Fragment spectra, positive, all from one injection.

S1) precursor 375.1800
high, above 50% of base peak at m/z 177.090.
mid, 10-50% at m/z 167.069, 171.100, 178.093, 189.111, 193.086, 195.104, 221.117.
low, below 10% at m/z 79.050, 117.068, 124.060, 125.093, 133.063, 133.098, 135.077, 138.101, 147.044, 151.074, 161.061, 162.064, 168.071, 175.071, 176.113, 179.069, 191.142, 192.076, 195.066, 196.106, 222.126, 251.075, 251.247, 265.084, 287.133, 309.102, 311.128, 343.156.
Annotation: Ion C21H27O6+, likely [M+H]+ of C21H26O6; structure open. This scan alone may not settle the call. Eluted at 2.9 min.
Ranked candidates for C21H26O6 [M+H]+: Hexahydrocurcumin, COc1cc(CCC(=O)CC(O)CCc2ccc(O)c(OC)c2)ccc1O 0.04 | CC=Cc1cc(OC)c(O)c(C(CO)Cc2cc(OC)c(O)c(OC)c2)c1 0.04 | COc1cc(C2Oc3c(OC)cc(CCCO)cc3C2C)cc(OC)c1O (in silico) 0.04 | something else 0.88

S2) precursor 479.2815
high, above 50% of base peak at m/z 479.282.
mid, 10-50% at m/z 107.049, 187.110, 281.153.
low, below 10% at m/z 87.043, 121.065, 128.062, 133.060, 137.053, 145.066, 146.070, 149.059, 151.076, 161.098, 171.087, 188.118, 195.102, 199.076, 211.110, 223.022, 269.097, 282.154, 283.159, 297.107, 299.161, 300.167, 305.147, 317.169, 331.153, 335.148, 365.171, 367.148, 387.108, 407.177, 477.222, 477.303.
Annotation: Small ions: 171.087 C6H11N4O2+, 146.070 C8H8N3+, 121.065 C8H9O+, 87.043 C4H7O2+. Eluted at 3.0 min.

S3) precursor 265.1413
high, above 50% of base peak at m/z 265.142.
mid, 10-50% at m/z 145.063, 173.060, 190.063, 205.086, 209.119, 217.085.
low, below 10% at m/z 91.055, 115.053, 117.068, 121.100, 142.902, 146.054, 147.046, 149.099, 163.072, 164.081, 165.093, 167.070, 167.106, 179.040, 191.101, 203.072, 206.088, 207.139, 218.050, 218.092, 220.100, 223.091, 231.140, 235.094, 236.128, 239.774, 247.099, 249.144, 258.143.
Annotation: Best ion formula, uncertain: C13H22NaO4+. This scan alone may not settle the call. Eluted at 2.9 min.

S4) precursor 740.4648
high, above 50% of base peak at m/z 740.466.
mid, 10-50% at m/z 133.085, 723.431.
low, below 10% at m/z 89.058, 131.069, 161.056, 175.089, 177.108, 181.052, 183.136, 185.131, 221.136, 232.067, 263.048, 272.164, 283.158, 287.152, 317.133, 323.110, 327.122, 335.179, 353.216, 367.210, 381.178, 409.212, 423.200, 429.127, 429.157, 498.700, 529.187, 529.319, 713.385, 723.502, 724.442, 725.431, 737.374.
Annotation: Best ion formula, uncertain: C32H70NO17+. This scan alone may not settle the call. Eluted at 3.0 min.

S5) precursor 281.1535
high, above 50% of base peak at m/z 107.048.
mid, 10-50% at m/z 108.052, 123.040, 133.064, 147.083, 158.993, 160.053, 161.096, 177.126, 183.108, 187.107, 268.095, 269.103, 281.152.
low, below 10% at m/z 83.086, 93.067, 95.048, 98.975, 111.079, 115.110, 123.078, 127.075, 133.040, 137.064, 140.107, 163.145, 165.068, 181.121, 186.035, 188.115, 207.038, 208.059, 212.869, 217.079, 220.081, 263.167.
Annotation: Assigned ions: 161.096 C11H13O+, 133.064 C9H9O+, 127.075 C7H11O2+, 95.048 C6H7O+, 83.086 C6H11+. Best ion formula, uncertain: C19H21O2+. Some main peaks are unassigned, so the spectrum may be mixed. Eluted at 3.0 min.

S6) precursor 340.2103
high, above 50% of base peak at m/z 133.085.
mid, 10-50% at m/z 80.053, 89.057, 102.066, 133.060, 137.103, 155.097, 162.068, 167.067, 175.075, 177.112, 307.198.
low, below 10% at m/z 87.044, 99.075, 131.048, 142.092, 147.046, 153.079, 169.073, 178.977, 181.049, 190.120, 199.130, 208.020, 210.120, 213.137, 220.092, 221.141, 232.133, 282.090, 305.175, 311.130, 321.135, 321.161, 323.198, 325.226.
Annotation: Small ions: 102.066 C3H8N3O+, 87.044 C4H7O2+. Eluted at 2.9 min.

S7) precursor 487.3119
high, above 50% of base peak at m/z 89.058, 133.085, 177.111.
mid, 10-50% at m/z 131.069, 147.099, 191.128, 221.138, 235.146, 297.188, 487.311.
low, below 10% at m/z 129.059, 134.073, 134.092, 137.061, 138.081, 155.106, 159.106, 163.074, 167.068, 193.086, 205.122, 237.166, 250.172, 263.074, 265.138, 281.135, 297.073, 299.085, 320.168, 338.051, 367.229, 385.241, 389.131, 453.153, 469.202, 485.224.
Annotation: Assigned ions: 221.138 C10H21O5+, 191.128 C9H19O4+, 133.085 C6H13O3+, 131.069 C6H11O3+. Ion C22H47O11+, likely [M+H]+ of C22H46O11; structure open. Likely class: Organooxygen compounds. Eluted at 2.9 min.
Ranked candidates for C22H46O11 [M+H]+: OCCOCCOCCOCCOCCCCOCCOCCOCCOCCOCCO 0.38 | COCCOCCOCCOCCOCCOCCOCCOCCOCCOCCOC 0.08 | CCOCCOCCOCCOCCOCCOCCOCCOCCOCCOCCO 0.04 | something else 0.50

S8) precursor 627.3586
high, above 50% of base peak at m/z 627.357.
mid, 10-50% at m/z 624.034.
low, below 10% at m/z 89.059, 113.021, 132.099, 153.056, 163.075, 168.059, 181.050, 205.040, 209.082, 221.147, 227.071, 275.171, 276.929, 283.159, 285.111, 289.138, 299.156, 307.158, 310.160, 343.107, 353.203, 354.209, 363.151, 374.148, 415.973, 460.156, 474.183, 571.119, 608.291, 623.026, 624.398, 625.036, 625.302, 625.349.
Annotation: Best ion formula, uncertain: C27H56NaO14+. Another ion of the same compound would help confirm this. Eluted at 3.0 min.

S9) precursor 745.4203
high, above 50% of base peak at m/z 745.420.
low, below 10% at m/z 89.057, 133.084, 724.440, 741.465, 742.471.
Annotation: Best ion formula, uncertain: C32H66NaO17+. This scan alone may not settle the call. Eluted at 3.0 min.

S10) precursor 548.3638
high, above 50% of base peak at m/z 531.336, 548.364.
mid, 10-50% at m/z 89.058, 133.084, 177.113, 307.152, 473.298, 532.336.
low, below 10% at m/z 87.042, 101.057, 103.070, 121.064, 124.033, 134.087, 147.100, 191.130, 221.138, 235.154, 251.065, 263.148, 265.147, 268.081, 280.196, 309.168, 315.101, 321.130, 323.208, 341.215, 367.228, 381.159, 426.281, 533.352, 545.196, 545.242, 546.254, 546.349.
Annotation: Mass differences fit NH3 to 531.336. The ion is C24H54NO12+. Another ion of the same compound would help confirm this. Eluted at 3.0 min.

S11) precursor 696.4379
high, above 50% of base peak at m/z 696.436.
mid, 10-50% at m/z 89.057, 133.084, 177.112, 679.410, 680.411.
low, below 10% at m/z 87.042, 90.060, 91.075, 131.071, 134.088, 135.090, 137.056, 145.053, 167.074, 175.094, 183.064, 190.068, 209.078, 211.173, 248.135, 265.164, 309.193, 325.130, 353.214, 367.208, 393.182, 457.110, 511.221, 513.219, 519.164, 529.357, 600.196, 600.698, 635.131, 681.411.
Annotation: Mass differences fit NH3 to 679.410. Best ion formula, uncertain: C30H66NO16+. This scan alone may not settle the call. Eluted at 2.9 min.

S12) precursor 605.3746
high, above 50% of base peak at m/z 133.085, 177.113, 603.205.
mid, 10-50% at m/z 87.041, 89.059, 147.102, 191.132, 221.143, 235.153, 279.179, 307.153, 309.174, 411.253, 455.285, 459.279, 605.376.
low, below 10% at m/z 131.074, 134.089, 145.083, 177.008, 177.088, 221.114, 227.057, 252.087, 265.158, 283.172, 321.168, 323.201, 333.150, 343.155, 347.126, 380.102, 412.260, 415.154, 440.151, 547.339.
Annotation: Assigned ions: 133.085 C6H13O3+, 89.059 C4H9O2+. Ion C27H57O14+, likely [M+H]+ of C27H56O14; structure open. Eluted at 2.9 min.
Ranked candidates for C27H56O14 [M+H]+: COCCOCCOCCOCCOCCOCCOCCOCCOCCOCCOCCOCCOCCO 0.38 | something else 0.62

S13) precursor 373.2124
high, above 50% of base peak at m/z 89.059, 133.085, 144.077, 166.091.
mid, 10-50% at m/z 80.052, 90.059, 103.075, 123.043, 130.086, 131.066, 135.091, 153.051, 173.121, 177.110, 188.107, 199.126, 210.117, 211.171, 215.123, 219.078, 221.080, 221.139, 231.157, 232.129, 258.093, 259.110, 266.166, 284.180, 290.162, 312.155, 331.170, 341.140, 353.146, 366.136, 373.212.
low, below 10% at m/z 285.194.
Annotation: Reads as magnesium adduct ion (MgC11H33N4O8+). Eluted at 3.0 min.

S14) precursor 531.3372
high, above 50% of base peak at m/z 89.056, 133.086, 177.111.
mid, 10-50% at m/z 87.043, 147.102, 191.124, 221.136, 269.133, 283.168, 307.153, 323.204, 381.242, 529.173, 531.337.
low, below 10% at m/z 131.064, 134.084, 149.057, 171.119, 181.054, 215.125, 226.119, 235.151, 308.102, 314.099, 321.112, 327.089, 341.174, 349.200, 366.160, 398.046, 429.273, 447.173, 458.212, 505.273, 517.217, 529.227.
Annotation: Fragments: 147.102 C7H15O3+, 133.086 C6H13O3+. Best ion formula, uncertain: C24H51O12+. Eluted at 3.0 min.

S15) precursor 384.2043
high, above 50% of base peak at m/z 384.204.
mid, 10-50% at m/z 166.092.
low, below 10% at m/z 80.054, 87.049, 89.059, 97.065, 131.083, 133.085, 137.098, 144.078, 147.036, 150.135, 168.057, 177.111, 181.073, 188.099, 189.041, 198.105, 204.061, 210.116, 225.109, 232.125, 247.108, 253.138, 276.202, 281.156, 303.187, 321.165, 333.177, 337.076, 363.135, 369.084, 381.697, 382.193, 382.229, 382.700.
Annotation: Small ions: 97.065 C6H9O+, 89.059 C4H9O2+. Eluted at 3.0 min.

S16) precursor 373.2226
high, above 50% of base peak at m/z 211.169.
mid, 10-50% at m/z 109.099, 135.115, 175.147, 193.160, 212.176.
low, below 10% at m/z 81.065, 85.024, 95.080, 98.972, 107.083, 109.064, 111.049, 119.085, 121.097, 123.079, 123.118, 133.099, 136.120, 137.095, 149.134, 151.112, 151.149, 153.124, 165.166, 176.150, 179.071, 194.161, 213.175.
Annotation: Mass differences fit C6H10O5 to 211.169, C6H12O6 to 193.160. Ion C19H33O7+, likely [M+H]+ of C19H32O7; structure open. This scan alone may not settle the call. Eluted at 2.9 min.
